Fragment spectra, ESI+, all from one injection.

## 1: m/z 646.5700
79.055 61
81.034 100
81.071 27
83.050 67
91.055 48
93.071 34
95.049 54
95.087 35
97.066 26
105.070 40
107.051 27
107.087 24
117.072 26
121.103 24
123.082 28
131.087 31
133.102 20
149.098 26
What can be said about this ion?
By mass alone: 149.098 C10H13O+, 133.102 C10H13+, 131.087 C10H11+, 123.082 C8H11O+, 121.103 C9H13+, 117.072 C9H9+, 107.087 C8H11+, 107.051 C7H7O+, 105.070 C8H9+, 97.066 C6H9O+, 95.087 C7H11+, 93.071 C7H9+, 91.055 C7H7+, 81.071 C6H9+, 79.055 C6H7+. tR 240 s.

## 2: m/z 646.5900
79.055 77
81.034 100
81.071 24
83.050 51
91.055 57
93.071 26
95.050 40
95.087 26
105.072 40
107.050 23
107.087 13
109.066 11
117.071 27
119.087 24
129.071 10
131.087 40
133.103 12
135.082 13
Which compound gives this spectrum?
By mass alone: 135.082 C9H11O+, 133.103 C10H13+, 131.087 C10H11+, 129.071 C10H9+, 119.087 C9H11+, 117.071 C9H9+, 109.066 C7H9O+, 107.087 C8H11+, 107.050 C7H7O+, 95.087 C7H11+, 95.050 C6H7O+, 93.071 C7H9+, 91.055 C7H7+, 83.050 C5H7O+, 81.071 C6H9+, 79.055 C6H7+. tR 239 s.

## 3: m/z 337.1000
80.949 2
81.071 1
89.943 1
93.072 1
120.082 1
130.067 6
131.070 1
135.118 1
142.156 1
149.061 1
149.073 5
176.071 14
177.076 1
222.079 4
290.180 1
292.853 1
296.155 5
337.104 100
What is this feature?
By mass alone: 135.118 C10H15+, 130.067 C9H8N+, 120.082 C8H10N+, 81.071 C6H9+. tR 229 s.

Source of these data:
Acquired on: Q Exactive
Run type: blank
Title: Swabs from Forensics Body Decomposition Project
